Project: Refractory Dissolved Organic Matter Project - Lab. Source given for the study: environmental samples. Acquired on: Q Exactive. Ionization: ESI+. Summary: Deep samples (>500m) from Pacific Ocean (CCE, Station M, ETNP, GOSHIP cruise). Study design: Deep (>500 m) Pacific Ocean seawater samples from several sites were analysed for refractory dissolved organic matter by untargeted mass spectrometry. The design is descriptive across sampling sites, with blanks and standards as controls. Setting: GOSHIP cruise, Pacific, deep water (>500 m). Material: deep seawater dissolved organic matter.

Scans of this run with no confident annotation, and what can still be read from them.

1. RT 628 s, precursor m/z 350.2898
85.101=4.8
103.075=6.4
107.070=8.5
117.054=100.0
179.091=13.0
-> C18H40NO5+; most likely C18H36O5 as [M+NH4]+. No structure assigned.
Assigned peaks: 85.101: C6H13+; 103.075: C5H11O2+; 107.070: C4H11O3+; 117.054: C5H9O3+; 179.091: C7H15O5+
Ranked candidates for C18H36O5 [M+NH4]+: CCCCCCCCCCCOCCOCCOCC(=O)OC (in silico): 8%; CCCCCCCCCCCOCCOCCOCCOC=O (in silico): 4%; none of these: 88%

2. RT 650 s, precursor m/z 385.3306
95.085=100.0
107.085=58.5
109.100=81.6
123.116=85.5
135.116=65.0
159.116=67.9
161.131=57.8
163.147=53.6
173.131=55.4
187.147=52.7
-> Ion formula probably C23H45O4+.
Assigned peaks: 95.085: C7H11+; 107.085: C8H11+; 109.100: C8H13+; 123.116: C9H15+; 135.116: C10H15+; 159.116: C12H15+; 161.131: C12H17+; 163.147: C12H19+; 173.131: C13H17+; 187.147: C14H19+

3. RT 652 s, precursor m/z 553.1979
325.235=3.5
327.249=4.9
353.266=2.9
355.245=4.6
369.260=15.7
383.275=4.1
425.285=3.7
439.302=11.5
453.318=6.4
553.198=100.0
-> No confident match or formula.

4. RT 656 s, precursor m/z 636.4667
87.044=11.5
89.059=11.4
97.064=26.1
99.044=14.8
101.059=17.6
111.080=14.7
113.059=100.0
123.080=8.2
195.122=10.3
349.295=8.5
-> C33H66NO10+; most likely C33H62O10 as [M+NH4]+. No structure assigned.
Assigned peaks: 87.044: C4H7O2+; 89.059: C4H9O2+; 97.064: C6H9O+; 99.044: C5H7O2+; 101.059: C5H9O2+; 111.080: C7H11O+; 113.059: C6H9O2+; 123.080: C8H11O+; 195.122: C8H19O5+

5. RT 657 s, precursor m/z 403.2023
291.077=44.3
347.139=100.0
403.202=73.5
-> C23H32O4P+; most likely C23H31O4P as [M+H]+. No structure assigned.
Assigned peaks: 291.077: C15H16O4P+; 347.139: C19H24O4P+ (C4H8 lost); 403.202: C23H32O4P+ (precursor)
Ranked candidates for C23H31O4P [M+H]+: Cc1cc2c(c(C(C)(C)C)c1)OP(=O)(O)Oc1c(cc(C)cc1C(C)(C)C)C2: 21%; none of these: 79%

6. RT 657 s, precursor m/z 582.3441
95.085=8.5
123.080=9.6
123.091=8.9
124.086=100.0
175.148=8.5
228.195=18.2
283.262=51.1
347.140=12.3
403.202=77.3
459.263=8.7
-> By mass alone: 124.086 C6H10N3+, 123.091 C7H11N2+, 123.080 C8H11O+, 95.085 C7H11+.

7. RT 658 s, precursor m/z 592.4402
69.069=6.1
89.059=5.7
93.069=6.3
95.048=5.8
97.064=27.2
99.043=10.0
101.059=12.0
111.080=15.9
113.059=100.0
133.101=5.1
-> Ranked ion formulas (unconfirmed): C31H62NO9+ (score 0.80, explains 100%). If C31H62NO9+: fragments: 133.101 C10H13+, 113.059 C6H9O2+, 111.080 C7H11O+, 101.059 C5H9O2+, 99.043 C5H7O2+, 97.064 C6H9O+, 95.048 C6H7O+, 93.069 C7H9+, 69.069 C5H9+.

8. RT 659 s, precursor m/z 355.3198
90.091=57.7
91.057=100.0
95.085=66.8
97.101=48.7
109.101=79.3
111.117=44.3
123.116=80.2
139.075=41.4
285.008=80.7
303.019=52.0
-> C22H43O3+; most likely C22H42O3 as [M+H]+. No structure assigned.
Assigned peaks: 95.085: C7H11+; 97.101: C7H13+; 109.101: C8H13+; 111.117: C8H15+; 123.116: C9H15+; 139.075: C8H11O2+

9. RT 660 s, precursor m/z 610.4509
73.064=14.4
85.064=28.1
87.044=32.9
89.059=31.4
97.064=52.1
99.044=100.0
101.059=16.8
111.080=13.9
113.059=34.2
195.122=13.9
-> Ranked ion formulas (unconfirmed): C31H64NO10+ (score 0.70, explains 93%). If right, neutral C31H60O10, [M+NH4]+. If C31H64NO10+: peaks explained: 195.122 C8H19O5+, 113.059 C6H9O2+, 111.080 C7H11O+, 101.059 C5H9O2+, 99.044 C5H7O2+, 97.064 C6H9O+, 89.059 C4H9O2+, 87.044 C4H7O2+, 85.064 C5H9O+, 73.064 C4H9O+.

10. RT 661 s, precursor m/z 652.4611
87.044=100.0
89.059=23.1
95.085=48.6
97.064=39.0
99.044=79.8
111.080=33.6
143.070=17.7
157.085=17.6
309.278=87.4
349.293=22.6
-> Ranked ion formulas (unconfirmed): C33H66NO11+ (score 0.67, explains 100%). If right, neutral C33H62O11, [M+NH4]+. If C33H66NO11+: fragment formulas: 349.293 C19H41O5+, 309.278 C20H37O2+, 157.085 C8H13O3+, 143.070 C7H11O3+, 111.080 C7H11O+, 99.044 C5H7O2+, 97.064 C6H9O+, 95.085 C7H11+, 89.059 C4H9O2+, 87.044 C4H7O2+.

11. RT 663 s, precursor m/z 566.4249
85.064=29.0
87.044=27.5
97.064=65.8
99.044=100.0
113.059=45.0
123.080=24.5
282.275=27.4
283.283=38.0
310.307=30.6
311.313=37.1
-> Ranked ion formulas (unconfirmed): C29H60NO9+ (score 0.56, explains 63%). If C29H60NO9+: assigned ions: 123.080 C8H11O+, 113.059 C6H9O2+, 99.044 C5H7O2+, 97.064 C6H9O+, 87.044 C4H7O2+, 85.064 C5H9O+.

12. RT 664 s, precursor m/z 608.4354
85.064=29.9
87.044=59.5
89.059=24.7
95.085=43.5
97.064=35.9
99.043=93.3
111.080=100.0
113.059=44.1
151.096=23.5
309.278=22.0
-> Ranked ion formulas (unconfirmed): C31H62NO10+ (score 0.72, explains 96%). If C31H62NO10+: main product ions: 309.278 C20H37O2+, 151.096 C6H15O4+, 113.059 C6H9O2+, 111.080 C7H11O+, 99.043 C5H7O2+, 97.064 C6H9O+, 95.085 C7H11+, 89.059 C4H9O2+, 87.044 C4H7O2+, 85.064 C5H9O+.

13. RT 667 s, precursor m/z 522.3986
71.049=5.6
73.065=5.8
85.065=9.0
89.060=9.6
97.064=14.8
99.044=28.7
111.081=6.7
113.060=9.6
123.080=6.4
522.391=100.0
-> Ranked ion formulas (unconfirmed): C27H56NO8+ (score 0.84, explains 81%). If C27H56NO8+: fragments: 123.080 C8H11O+, 113.060 C6H9O2+, 111.081 C7H11O+, 99.044 C5H7O2+, 97.064 C6H9O+, 85.065 C5H9O+, 73.065 C4H9O+, 71.049 C4H7O+.

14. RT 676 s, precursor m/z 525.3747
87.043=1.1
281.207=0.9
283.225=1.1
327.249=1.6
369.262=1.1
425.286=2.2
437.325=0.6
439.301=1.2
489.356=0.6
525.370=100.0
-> Ranked ion formulas (unconfirmed): C28H54NaO7+ (score 0.56, explains 79%). If right, neutral C28H54O7, [M+Na]+. If C28H54NaO7+: fragments: 439.301 C23H44NaO6+, 437.325 C26H45O5+, 425.286 C22H42NaO6+, 369.262 C21H37O5+, 327.249 C17H36NaO4+, 283.225 C17H31O3+, 281.207 C15H30NaO3+, 87.043 C4H7O2+.

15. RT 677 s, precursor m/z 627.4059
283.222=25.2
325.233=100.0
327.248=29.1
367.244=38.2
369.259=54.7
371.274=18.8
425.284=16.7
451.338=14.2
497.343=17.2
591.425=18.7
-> Not annotated.

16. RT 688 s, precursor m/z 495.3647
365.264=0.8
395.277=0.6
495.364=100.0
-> Ion formula probably C29H51O6+. A better scan would help confirm this.

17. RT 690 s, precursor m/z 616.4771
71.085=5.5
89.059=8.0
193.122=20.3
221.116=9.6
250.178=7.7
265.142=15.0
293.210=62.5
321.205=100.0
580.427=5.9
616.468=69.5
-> Ranked ion formulas (unconfirmed): C34H66NO8+ (score 0.77, explains 76%). If C34H66NO8+: main product ions: 321.205 C19H29O4+, 293.210 C18H29O3+, 265.142 C15H21O4+, 221.116 C13H17O3+, 193.122 C12H17O2+, 71.085 C5H11+.

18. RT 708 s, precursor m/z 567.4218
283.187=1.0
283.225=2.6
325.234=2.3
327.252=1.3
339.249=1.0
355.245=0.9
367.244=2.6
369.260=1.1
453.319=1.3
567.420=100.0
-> Ion formula probably C31H60NaO7+.
Assigned peaks: 283.187: C14H28NaO4+; 325.234: C17H34NaO4+; 327.252: C19H35O4+; 339.249: C18H36NaO4+; 355.245: C18H36NaO5+; 367.244: C19H36NaO5+; 369.260: C19H38NaO5+; 567.420: C31H60NaO7+ (precursor)

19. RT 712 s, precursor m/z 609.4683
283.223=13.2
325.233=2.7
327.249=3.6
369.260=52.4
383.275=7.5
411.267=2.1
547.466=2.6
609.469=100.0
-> C34H66NaO7+; most likely C34H66O7 as [M+Na]+. No structure assigned.
Assigned peaks: 283.223: C15H32NaO3+; 325.233: C17H34NaO4+; 327.249: C17H36NaO4+; 369.260: C19H38NaO5+; 383.275: C20H40NaO5+; 547.466: C33H64NaO4+ (CH2O3 lost); 609.469: C34H66NaO7+ (precursor)

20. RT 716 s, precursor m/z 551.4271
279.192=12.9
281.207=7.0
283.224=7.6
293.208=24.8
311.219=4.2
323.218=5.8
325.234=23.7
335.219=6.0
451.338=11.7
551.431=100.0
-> Ranked ion formulas (unconfirmed): C31H60NaO6+ (score 0.12, explains 78%).

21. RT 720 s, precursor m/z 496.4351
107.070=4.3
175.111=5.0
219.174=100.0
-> Ranked ion formulas (unconfirmed): C30H58NO4+ (score 0.63, explains 47%). If right, neutral C30H57NO4, [M+H]+. If C30H58NO4+: peaks explained: 219.174 C15H23O+, 175.111 C12H15O+, 107.070 C4H11O3+.

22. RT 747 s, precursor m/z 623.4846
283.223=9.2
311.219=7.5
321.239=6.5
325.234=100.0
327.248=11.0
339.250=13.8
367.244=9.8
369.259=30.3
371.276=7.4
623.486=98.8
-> Ranked ion formulas (unconfirmed): C35H68NaO7+ (score 0.24, explains 83%).

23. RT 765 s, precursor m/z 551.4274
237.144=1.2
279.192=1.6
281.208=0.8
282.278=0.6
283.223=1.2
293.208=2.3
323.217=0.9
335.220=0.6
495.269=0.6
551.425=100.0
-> Ranked ion formulas (unconfirmed): C31H60NaO6+ (score 0.23, explains 71%).

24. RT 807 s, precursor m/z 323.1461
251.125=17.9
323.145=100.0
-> Ion formula probably C15H24NaO6+.
Assigned peaks: 251.125: C12H20NaO4+ (C3H4O2 lost); 323.145: C15H24NaO6+ (precursor)

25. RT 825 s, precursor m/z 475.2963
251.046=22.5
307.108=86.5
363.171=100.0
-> [M+H]+ of C28H43O4P; best candidate, uncertain: bis(2,4-ditert-butylphenyl) hydrogen phosphate, CC(C)(C)c1ccc(OP(=O)(O)Oc2ccc(C(C)(C)C)cc2C(C)(C)C)c(C(C)(C)C)c1.
Assigned peaks: 251.046: C12H12O4P+; 307.108: C16H20O4P+; 363.171: C20H28O4P+
Ranked candidates for C28H43O4P [M+H]+: bis(2,4-ditert-butylphenyl) hydrogen phosphate, CC(C)(C)c1ccc(OP(=O)(O)Oc2ccc(C(C)(C)C)cc2C(C)(C)C)c(C(C)(C)C)c1: 59%; none of these: 41%

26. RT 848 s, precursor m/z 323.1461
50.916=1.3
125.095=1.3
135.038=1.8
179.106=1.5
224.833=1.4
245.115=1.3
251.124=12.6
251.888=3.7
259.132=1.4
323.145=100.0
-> Ion formula probably C15H24NaO6+.
Assigned peaks: 125.095: C8H13O+; 179.106: C11H15O2+; 251.124: C12H20NaO4+ (C3H4O2 lost); 323.145: C15H24NaO6+ (precursor)
Ranked candidates for C15H24O6 [M+Na]+: 2-[2-(2-prop-2-enoyloxypropoxy)propoxy]propyl prop-2-enoate, C=CC(=O)OCC(C)OCC(C)OCC(C)OC(=O)C=C: 16%; C=CC(=O)OC(C)COCC(C)OCC(C)OC(=O)C=C: 8%; none of these: 76%

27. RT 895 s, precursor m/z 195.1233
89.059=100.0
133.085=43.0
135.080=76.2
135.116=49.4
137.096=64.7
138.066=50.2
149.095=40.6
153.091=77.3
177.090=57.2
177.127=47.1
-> By mass alone: 149.095 C10H13O+, 138.066 C6H8N3O+, 137.096 C9H13O+, 135.116 C10H15+, 135.080 C9H11O+, 133.085 C6H13O3+, 89.059 C4H9O2+. Often a marker: 133.085 (polyethylene glycol unit), 89.059 (polyethylene glycol unit); isomers are possible.
